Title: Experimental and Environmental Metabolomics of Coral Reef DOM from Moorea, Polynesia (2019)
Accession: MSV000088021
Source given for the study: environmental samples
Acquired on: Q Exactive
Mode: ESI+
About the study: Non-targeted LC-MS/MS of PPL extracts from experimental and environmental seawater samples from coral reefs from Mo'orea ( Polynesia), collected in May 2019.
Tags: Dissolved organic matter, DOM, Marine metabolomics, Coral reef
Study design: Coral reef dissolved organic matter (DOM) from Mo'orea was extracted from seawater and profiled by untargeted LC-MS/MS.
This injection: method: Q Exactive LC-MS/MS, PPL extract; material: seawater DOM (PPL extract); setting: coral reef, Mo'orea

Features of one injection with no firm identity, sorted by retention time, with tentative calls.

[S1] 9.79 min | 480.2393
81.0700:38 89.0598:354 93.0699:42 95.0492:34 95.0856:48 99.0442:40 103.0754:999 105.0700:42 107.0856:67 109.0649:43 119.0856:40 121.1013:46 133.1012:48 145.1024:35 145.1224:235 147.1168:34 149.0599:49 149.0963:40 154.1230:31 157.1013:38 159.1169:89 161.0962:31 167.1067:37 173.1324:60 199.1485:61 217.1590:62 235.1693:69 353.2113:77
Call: Low-mass fragments fit 173.1324 C13H17+, 159.1169 C12H15+, 145.1224 C8H17O2+, 107.0856 C8H11+, 103.0754 C5H11O2+, 89.0598 C4H9O2+. Often a marker: 89.0598 (polyethylene glycol unit); isomers are possible. Formula candidates: C28H34NO6+ 0.15.

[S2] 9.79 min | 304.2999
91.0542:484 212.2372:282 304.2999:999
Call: [M]+ of C21H38N: Benzododecinium, CCCCCCCCCCCC[N+](C)(C)Cc1ccccc1, or an isomer much like it. (p = 0.97).
Chance of each structure for C21H38N [M]+: Benzododecinium, CCCCCCCCCCCC[N+](C)(C)Cc1ccccc1, p=97% | something else, p=3%
Annotated peaks: 91.0542: C7H7+ | 212.2372: C14H30N+ (C7H8 lost) | 304.2999: precursor

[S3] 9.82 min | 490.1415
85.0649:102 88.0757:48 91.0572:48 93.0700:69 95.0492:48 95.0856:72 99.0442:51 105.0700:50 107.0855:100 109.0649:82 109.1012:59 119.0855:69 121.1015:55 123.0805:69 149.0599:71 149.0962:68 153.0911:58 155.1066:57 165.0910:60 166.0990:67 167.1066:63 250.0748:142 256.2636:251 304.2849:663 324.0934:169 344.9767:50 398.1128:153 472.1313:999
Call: Losses from the precursor: H2O to 472.1313. Low-mass fragments fit 155.1066 C9H15O2+, 153.0911 C9H13O2+, 149.0962 C10H13O+, 123.0805 C8H11O+, 119.0855 C9H11+, 109.1012 C8H13+, 109.0649 C7H9O+, 107.0855 C8H11+, 99.0442 C5H7O2+, 95.0856 C7H11+, 93.0700 C7H9+, 85.0649 C5H9O+.

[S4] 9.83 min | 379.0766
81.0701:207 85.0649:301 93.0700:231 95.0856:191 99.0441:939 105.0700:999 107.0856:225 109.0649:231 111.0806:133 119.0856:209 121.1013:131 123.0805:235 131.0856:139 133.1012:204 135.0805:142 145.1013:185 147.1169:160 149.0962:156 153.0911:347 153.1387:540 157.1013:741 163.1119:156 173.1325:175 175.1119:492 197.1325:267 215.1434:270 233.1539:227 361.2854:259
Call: Low-mass fragments fit 173.1325 C13H17+, 163.1119 C11H15O+, 157.1013 C12H13+, 153.1387 C9H17N2+, 153.0911 C9H13O2+, 149.0962 C10H13O+, 147.1169 C11H15+, 145.1013 C11H13+, 135.0805 C9H11O+, 133.1012 C10H13+, 131.0856 C10H11+, 123.0805 C8H11O+, 119.0856 C9H11+, 111.0806 C7H11O+, 109.0649 C7H9O+, 107.0856 C8H11+, 105.0700 C8H9+, 99.0441 C5H7O2+, 95.0856 C7H11+, 93.0700 C7H9+, 85.0649 C5H9O+, 81.0701 C6H9+.

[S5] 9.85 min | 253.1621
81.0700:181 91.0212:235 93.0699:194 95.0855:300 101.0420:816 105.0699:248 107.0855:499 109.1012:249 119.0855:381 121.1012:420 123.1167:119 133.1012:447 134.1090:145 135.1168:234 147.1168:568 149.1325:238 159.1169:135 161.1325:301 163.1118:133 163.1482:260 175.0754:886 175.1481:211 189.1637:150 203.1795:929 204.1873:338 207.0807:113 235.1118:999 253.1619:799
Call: Ion formula probably C15H25OS+. This scan alone may not settle the call. (p = 0.74).
Annotated peaks: 81.0700: C6H9+ | 91.0212: C3H7OS+ | 93.0699: C7H9+ | 95.0855: C7H11+ | 101.0420: C5H9S+ | 105.0699: C8H9+ | 107.0855: C8H11+ | 109.1012: C8H13+ | 119.0855: C9H11+ | 123.1167: C9H15+ | 133.1012: C10H13+ | 134.1090: C10H14+• | 135.1168: C10H15+ | 147.1168: C11H15+ | 149.1325: C11H17+ | 159.1169: C12H15+ (C3H10OS lost) | 161.1325: C12H17+ (C3H8OS lost) | 163.1118: C11H15O+ (C4H10S lost) | 163.1482: C12H19+ (C3H6OS lost) | 175.1481: C13H19+ (C2H6OS lost) | 189.1637: C14H21+ (CH4OS lost) | 203.1795: C15H23+ (H2OS lost) | 204.1873: C15H24+• | 253.1619: precursor

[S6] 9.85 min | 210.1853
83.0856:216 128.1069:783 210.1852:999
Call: Ion C13H24NO+, likely [M+H]+ of C13H23NO; structure open. (p = 0.97).
Chance of each structure for C13H23NO [M+H]+: N,N-dicyclohexylformamide, O=CN(C1CCCCC1)C1CCCCC1, p=40% | N-cyclohexylcyclohexanecarboxamide, O=C(NC1CCCCC1)C1CCCCC1, p=7% | something else, p=53%
Annotated peaks: 83.0856: C6H11+ | 128.1069: C7H14NO+ (C6H10 lost) | 210.1852: precursor

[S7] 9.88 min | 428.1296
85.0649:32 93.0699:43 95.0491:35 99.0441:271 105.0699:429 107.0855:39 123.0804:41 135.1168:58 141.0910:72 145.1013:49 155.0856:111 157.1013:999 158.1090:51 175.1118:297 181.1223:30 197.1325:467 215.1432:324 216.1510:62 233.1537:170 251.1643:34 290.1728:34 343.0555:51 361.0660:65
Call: Formula candidates: C17H22N3O10+ 0.80. Top candidate: [M+H]+ of C17H21N3O10. If C17H22N3O10+: fragments: 361.0660 C16H13N2O8+, 343.0555 C16H11N2O7+, 233.1537 C15H21O2+, 215.1432 C15H19O+, 197.1325 C15H17+, 175.1118 C12H15O+, 157.1013 C12H13+, 155.0856 C12H11+, 145.1013 C11H13+, 141.0910 C8H13O2+, 135.1168 C10H15+, 123.0804 C8H11O+, 105.0699 C8H9+, 99.0441 C5H7O2+, 93.0699 C7H9+.

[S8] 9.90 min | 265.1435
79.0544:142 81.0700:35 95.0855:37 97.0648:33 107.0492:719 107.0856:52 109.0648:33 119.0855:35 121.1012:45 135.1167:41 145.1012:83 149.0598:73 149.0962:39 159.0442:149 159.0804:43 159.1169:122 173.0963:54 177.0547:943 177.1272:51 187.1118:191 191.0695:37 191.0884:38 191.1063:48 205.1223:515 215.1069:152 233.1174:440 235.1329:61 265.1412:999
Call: Losses from the precursor: CH4O to 233.1174, C2H4O2 to 205.1223. Formula candidates: C15H21O4+ 0.81. If C15H21O4+: peaks explained: 235.1329 C14H19O3+, 233.1174 C14H17O3+, 215.1069 C14H15O2+, 205.1223 C13H17O2+, 191.1063 C12H15O2+, 187.1118 C13H15O+, 177.1272 C12H17O+, 177.0547 C10H9O3+, 173.0963 C12H13O+, 159.1169 C12H15+, 159.0804 C11H11O+, 149.0962 C10H13O+, 149.0598 C9H9O2+, 145.1012 C11H13+, 135.1167 C10H15+, 107.0856 C8H11+, 107.0492 C7H7O+, 79.0544 C6H7+.

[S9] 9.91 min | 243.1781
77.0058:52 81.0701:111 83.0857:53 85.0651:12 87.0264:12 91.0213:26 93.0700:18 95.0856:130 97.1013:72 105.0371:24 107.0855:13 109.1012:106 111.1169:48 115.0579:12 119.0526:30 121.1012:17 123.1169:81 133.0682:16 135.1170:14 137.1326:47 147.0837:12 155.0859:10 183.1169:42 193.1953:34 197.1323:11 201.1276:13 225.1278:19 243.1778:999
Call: Ion C14H27OS+, likely [M+H]+ of C14H26OS; structure open. (p = 0.78).
Annotated peaks: 77.0058: C2H5OS+ | 81.0701: C6H9+ | 83.0857: C6H11+ | 85.0651: C5H9O+ | 87.0264: C4H7S+ | 91.0213: C3H7OS+ | 93.0700: C7H9+ | 95.0856: C7H11+ | 97.1013: C7H13+ | 105.0371: C4H9OS+ | 107.0855: C8H11+ | 109.1012: C8H13+ | 111.1169: C8H15+ | 115.0579: C6H11S+ | 119.0526: C5H11OS+ | 123.1169: C9H15+ | 133.0682: C6H13OS+ | 135.1170: C10H15+ | 137.1326: C10H17+ | 147.0837: C7H15OS+ (C7H12 lost) | 193.1953: C14H25+ (H2OS lost) | 243.1778: precursor

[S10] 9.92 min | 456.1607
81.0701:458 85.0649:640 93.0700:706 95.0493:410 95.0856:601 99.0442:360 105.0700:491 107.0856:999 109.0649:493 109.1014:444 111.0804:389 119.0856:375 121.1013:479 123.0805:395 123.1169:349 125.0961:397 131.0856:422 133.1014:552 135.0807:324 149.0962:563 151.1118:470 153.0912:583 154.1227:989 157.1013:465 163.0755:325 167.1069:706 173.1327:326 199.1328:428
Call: Low-mass fragments fit 173.1327 C13H17+, 167.1069 C10H15O2+, 157.1013 C12H13+, 154.1227 C9H16NO+, 153.0912 C9H13O2+, 151.1118 C10H15O+, 149.0962 C10H13O+, 135.0807 C9H11O+, 133.1014 C10H13+, 131.0856 C10H11+, 125.0961 C8H13O+, 123.1169 C9H15+, 123.0805 C8H11O+, 119.0856 C9H11+, 111.0804 C7H11O+, 109.1014 C8H13+, 109.0649 C7H9O+, 107.0856 C8H11+, 105.0700 C8H9+, 99.0442 C5H7O2+, 95.0856 C7H11+, 95.0493 C6H7O+, 93.0700 C7H9+, 85.0649 C5H9O+, 81.0701 C6H9+. Formula candidates: C19H26N3O10+ 0.31; C28H23FNO4+ 0.15.

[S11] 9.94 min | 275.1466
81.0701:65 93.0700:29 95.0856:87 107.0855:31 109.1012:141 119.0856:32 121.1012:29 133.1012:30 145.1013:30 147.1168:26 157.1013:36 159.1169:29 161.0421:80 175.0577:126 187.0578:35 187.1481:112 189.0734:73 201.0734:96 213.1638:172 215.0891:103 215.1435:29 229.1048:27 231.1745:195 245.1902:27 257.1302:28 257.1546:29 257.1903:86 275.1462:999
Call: Ion formula probably C17H23OS+. This scan alone may not settle the call. (p = 0.71).
Annotated peaks: 81.0701: C6H9+ | 93.0700: C7H9+ | 95.0856: C7H11+ | 107.0855: C8H11+ | 109.1012: C8H13+ | 119.0856: C9H11+ | 133.1012: C10H13+ | 145.1013: C11H13+ | 147.1168: C11H15+ | 157.1013: C12H13+ | 159.1169: C12H15+ | 161.0421: C10H9S+ | 175.0577: C11H11S+ | 187.0578: C12H11S+ (C5H12O lost) | 187.1481: C14H19+ (C3H4OS lost) | 189.0734: C12H13S+ (C5H10O lost) | 201.0734: C13H13S+ (C4H10O lost) | 213.1638: C16H21+ (CH2OS lost) | 215.0891: C14H15S+ (C3H8O lost) | 215.1435: C15H19O+ (C2H4S lost) | 229.1048: C15H17S+ (C2H6O lost) | 231.1745: C16H23O+ (CS lost) | 275.1462: precursor

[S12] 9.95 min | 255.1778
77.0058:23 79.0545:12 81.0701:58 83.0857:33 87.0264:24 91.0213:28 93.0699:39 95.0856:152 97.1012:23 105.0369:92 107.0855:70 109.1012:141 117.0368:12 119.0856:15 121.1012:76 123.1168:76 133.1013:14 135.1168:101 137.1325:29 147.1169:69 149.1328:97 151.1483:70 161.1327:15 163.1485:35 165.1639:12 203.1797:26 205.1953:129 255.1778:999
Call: Ion formula probably C15H27OS+. (p = 0.76).
Annotated peaks: 77.0058: C2H5OS+ | 79.0545: C6H7+ | 81.0701: C6H9+ | 83.0857: C6H11+ | 87.0264: C4H7S+ | 91.0213: C3H7OS+ | 93.0699: C7H9+ | 95.0856: C7H11+ | 97.1012: C7H13+ | 105.0369: C4H9OS+ | 107.0855: C8H11+ | 109.1012: C8H13+ | 117.0368: C5H9OS+ | 119.0856: C9H11+ | 123.1168: C9H15+ | 133.1013: C10H13+ | 135.1168: C10H15+ | 137.1325: C10H17+ | 147.1169: C11H15+ | 149.1328: C11H17+ | 151.1483: C11H19+ | 161.1327: C12H17+ (C3H10OS lost) | 163.1485: C12H19+ (C3H8OS lost) | 165.1639: C12H21+ (C3H6OS lost) | 203.1797: C15H23+ (H4OS lost) | 205.1953: C15H25+ (H2OS lost) | 255.1778: precursor

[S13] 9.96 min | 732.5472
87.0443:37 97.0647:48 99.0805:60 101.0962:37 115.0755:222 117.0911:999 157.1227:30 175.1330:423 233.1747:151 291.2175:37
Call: Tentatively PPG (12), CC(O)COC(C)COC(C)COC(C)COC(C)COC(C)COC(C)COC(C)COC(C)COC(C)COC(C)COC(C)CO (C36H74O13, [M+NH4]+). (p = 0.68).
Chance of each structure for C36H74O13 [M+NH4]+: PPG (12), CC(O)COC(C)COC(C)COC(C)COC(C)COC(C)COC(C)COC(C)COC(C)COC(C)COC(C)COC(C)CO, p=68% | OCCCOCCCOCCCOCCCOCCCOCCCOCCCOCCCOCCCOCCCOCCCOCCCO, p=5% | something else, p=27%
Annotated peaks: 97.0647: C6H9O+ | 99.0805: C6H11O+ | 115.0755: C6H11O2+ | 117.0911: C6H13O2+ | 175.1330: C9H19O3+ | 233.1747: C12H25O4+

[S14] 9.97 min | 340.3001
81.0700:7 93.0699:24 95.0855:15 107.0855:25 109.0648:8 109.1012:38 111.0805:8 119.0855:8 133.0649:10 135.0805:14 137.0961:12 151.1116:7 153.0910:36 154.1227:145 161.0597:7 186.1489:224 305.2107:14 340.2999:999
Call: Low-mass fragments fit 137.0961 C9H13O+, 135.0805 C9H11O+, 109.1012 C8H13+, 107.0855 C8H11+, 95.0855 C7H11+, 93.0699 C7H9+.

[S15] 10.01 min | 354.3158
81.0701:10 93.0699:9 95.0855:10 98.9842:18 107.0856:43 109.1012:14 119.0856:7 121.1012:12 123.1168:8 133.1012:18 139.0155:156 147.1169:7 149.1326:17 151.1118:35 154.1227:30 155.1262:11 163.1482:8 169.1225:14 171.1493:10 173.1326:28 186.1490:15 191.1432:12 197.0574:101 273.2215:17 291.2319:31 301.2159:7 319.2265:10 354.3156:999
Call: Low-mass fragments fit 173.1326 C13H17+, 163.1482 C12H19+, 154.1227 C9H16NO+, 151.1118 C10H15O+, 149.1326 C11H17+, 133.1012 C10H13+, 123.1168 C9H15+, 109.1012 C8H13+, 107.0856 C8H11+, 95.0855 C7H11+, 93.0699 C7H9+, 81.0701 C6H9+.

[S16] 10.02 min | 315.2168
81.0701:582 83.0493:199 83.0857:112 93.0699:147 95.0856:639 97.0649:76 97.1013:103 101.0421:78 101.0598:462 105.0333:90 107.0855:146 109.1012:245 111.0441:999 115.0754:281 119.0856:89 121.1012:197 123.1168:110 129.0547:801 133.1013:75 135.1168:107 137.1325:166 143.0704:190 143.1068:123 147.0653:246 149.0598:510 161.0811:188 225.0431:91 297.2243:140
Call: Ion C17H31O5+, likely [M+H]+ of C17H30O5; structure open. (p = 0.88).
Annotated peaks: 81.0701: C6H9+ | 83.0493: C5H7O+ | 83.0857: C6H11+ | 93.0699: C7H9+ | 95.0856: C7H11+ | 97.0649: C6H9O+ | 97.1013: C7H13+ | 101.0598: C5H9O2+ | 105.0333: C7H5O+ | 107.0855: C8H11+ | 109.1012: C8H13+ | 111.0441: C6H7O2+ | 115.0754: C6H11O2+ | 119.0856: C9H11+ | 123.1168: C9H15+ | 129.0547: C6H9O3+ | 133.1013: C10H13+ | 135.1168: C10H15+ | 137.1325: C10H17+ | 143.0704: C7H11O3+ | 143.1068: C8H15O2+ | 147.0653: C6H11O4+ | 149.0598: C9H9O2+ | 161.0811: C7H13O4+

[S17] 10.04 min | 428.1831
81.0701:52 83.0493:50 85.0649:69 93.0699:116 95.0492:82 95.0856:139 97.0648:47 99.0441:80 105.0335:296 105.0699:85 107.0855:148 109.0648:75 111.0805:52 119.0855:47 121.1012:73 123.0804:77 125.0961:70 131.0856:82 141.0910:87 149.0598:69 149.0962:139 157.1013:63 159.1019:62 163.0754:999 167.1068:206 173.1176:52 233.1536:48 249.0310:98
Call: Low-mass fragments fit 173.1176 C9H17O3+, 167.1068 C10H15O2+, 159.1019 C8H15O3+, 157.1013 C12H13+, 149.0962 C10H13O+, 141.0910 C8H13O2+, 131.0856 C10H11+, 125.0961 C8H13O+, 123.0804 C8H11O+, 111.0805 C7H11O+, 109.0648 C7H9O+, 107.0855 C8H11+, 105.0699 C8H9+, 99.0441 C5H7O2+, 95.0856 C7H11+, 95.0492 C6H7O+, 93.0699 C7H9+, 85.0649 C5H9O+, 83.0493 C5H7O+, 81.0701 C6H9+. Formula candidates: C20H31NO7P+ 0.34.

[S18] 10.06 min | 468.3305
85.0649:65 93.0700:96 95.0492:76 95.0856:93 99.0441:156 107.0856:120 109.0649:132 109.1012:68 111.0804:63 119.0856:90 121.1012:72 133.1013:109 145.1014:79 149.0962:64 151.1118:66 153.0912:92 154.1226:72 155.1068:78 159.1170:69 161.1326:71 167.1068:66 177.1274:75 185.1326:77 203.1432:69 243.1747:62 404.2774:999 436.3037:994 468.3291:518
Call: Losses from the precursor: CH4O to 436.3037. Low-mass fragments fit 167.1068 C10H15O2+, 161.1326 C12H17+, 159.1170 C12H15+, 155.1068 C9H15O2+, 154.1226 C9H16NO+, 153.0912 C9H13O2+, 151.1118 C10H15O+, 149.0962 C10H13O+, 145.1014 C11H13+, 133.1013 C10H13+, 119.0856 C9H11+, 111.0804 C7H11O+, 109.1012 C8H13+, 109.0649 C7H9O+, 107.0856 C8H11+, 99.0441 C5H7O2+, 95.0856 C7H11+, 95.0492 C6H7O+, 93.0700 C7H9+, 85.0649 C5H9O+.

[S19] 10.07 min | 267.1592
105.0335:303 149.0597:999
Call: Tentatively 2-(2-butoxyethoxy)ethyl benzoate, CCCCOCCOCCOC(=O)c1ccccc1 (C15H22O4, [M+H]+). (p = 0.70).
Chance of each structure for C15H22O4 [M+H]+: 2-(2-butoxyethoxy)ethyl benzoate, CCCCOCCOCCOC(=O)c1ccccc1, p=70% | something else, p=30%
Annotated peaks: 105.0335: C7H5O+ | 149.0597: C9H9O2+
